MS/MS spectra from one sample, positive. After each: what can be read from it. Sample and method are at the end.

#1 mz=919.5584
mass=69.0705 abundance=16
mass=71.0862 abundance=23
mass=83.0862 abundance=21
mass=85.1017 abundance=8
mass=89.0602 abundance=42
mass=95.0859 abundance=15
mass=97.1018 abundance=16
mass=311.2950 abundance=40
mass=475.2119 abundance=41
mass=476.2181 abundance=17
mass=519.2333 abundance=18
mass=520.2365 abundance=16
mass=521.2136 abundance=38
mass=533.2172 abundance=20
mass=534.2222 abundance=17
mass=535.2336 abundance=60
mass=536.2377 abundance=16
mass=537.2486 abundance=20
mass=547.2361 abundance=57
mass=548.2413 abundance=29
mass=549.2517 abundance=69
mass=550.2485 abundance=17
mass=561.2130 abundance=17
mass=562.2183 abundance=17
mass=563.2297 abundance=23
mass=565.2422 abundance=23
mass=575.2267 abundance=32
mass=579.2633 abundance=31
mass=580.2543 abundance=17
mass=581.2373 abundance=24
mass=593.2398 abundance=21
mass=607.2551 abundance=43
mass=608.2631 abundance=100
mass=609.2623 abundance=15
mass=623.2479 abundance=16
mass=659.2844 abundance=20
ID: Low-mass fragments fit 97.1018 C7H13+, 95.0859 C7H11+, 89.0602 C4H9O2+, 85.1017 C6H13+, 83.0862 C6H11+, 71.0862 C5H11+, 69.0705 C5H9+. No confident formula. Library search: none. tR 592 s.

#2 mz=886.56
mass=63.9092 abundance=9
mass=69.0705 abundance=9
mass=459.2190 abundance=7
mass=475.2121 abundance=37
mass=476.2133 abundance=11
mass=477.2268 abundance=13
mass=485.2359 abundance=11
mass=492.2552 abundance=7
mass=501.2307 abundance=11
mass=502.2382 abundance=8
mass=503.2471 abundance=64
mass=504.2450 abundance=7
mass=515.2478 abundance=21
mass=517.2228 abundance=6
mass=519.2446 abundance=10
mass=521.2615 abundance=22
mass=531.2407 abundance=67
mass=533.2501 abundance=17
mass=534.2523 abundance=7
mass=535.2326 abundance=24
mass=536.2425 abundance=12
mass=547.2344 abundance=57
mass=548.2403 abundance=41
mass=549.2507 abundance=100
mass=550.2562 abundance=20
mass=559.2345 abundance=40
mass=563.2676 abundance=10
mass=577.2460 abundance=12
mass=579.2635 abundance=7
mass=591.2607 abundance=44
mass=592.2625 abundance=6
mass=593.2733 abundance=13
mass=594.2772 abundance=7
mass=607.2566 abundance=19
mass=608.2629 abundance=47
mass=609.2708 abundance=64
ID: Low-mass fragments fit 69.0705 C5H9+. No confident formula. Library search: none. tR 588 s.

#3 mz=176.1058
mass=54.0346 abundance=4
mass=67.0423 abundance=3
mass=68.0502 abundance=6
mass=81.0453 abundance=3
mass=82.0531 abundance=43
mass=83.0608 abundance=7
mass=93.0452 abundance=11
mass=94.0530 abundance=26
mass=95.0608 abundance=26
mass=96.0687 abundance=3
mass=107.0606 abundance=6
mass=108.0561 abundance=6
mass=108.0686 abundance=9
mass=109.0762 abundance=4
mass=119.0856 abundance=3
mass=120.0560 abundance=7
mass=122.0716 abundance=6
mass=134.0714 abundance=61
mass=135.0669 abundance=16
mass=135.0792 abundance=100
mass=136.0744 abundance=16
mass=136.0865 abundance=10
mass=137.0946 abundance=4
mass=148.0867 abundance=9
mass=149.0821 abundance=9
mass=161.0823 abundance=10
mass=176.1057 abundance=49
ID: Low-mass fragments fit 161.0823 C8H9N4+, 149.0821 C7H9N4+, 148.0867 C8H10N3+, 135.0669 C6H7N4+, 134.0714 C7H8N3+, 122.0716 C6H8N3+, 120.0560 C6H6N3+, 108.0561 C5H6N3+, 107.0606 C6H7N2+, 68.0502 C4H6N+. No confident formula. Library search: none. tR 591 s.

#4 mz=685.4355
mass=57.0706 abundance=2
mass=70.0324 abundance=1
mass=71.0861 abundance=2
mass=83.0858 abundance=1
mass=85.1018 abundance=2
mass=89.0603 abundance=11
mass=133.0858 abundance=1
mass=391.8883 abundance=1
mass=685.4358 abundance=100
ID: Low-mass fragments fit 133.0858 C6H13O3+, 89.0603 C4H9O2+, 85.1018 C6H13+, 83.0858 C6H11+, 71.0861 C5H11+, 57.0706 C4H9+. No confident formula. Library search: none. tR 595 s.

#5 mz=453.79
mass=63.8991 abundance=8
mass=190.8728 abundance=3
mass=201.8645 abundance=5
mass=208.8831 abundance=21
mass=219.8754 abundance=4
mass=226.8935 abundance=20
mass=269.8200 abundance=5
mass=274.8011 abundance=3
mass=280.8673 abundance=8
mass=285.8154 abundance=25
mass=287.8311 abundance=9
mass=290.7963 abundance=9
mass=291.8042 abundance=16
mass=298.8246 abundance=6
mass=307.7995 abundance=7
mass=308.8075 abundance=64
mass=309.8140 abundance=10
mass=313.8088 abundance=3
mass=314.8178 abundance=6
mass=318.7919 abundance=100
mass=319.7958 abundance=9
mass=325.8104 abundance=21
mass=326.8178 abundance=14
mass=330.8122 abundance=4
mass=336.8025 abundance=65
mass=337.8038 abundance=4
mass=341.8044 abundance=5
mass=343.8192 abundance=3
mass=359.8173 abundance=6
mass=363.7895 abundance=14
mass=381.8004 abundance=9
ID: Reads as inorganic or metal-containing ion. (p = 0.80). tR 589 s.

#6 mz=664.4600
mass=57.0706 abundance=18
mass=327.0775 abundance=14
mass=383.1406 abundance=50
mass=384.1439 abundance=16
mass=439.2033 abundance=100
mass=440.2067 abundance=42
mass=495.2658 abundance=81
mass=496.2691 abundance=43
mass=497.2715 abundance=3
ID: [M+H]+ of C42H63O4P, probably Tris(2,4-di-tert-butylphenyl)phosphate, CC(C)(C)c1ccc(OP(=O)(Oc2ccc(C(C)(C)C)cc2C(C)(C)C)Oc2ccc(C(C)(C)C)cc2C(C)(C)C)c(C(C)(C)C)c1. Class: Organic phosphoric acids and derivatives. What was isolated is the M+1 isotope of that ion. (p = 0.73). tR 595 s.

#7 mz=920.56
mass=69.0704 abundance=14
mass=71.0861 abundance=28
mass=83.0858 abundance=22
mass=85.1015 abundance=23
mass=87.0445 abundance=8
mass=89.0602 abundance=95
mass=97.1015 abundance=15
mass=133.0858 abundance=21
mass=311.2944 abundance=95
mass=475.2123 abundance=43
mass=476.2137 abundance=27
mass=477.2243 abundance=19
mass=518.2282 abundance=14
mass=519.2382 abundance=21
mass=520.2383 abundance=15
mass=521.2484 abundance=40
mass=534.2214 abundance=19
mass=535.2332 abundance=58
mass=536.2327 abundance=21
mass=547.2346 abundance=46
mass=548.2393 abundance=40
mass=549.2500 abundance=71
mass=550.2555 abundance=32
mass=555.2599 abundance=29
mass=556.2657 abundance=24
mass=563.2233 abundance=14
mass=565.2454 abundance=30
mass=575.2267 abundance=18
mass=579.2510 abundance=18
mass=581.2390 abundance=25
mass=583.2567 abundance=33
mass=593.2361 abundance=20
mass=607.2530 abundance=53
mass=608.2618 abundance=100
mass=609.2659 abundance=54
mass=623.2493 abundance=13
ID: Ion C55H75N4O8+, likely [M+H]+ of C55H74N4O8; structure open. What was isolated is the M+1 isotope of that ion. (p = 0.74). tR 589 s.

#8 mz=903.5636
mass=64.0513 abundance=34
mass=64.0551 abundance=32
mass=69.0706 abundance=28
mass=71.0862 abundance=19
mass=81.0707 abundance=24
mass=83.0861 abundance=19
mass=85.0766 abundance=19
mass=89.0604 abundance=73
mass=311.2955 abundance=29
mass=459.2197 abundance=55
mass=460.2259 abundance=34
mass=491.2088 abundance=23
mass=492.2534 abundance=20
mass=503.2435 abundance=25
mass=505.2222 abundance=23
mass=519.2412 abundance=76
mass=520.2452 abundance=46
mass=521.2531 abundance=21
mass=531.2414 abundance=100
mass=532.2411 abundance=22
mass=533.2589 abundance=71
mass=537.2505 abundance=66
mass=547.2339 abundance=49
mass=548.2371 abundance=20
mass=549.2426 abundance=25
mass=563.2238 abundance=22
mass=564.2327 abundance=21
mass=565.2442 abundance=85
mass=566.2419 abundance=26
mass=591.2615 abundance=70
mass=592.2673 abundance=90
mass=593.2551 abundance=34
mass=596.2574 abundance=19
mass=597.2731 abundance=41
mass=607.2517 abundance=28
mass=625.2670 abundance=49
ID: Low-mass fragments fit 89.0604 C4H9O2+, 85.0766 C4H9N2+, 83.0861 C6H11+, 71.0862 C5H11+, 69.0706 C5H9+. No confident formula. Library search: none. tR 589 s.

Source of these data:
Organism: Euphorbiaceae
Mass spectrometer: Q-Exactive Plus
Preparation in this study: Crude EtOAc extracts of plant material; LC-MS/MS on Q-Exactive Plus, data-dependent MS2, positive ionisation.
Run details: extract: ethyl acetate; material: plant crude extract; method: Q-Exactive Plus, ddMS2, positive mode; setting: New Caledonia
Data set: New Caledonian Euphorbiaceae part2
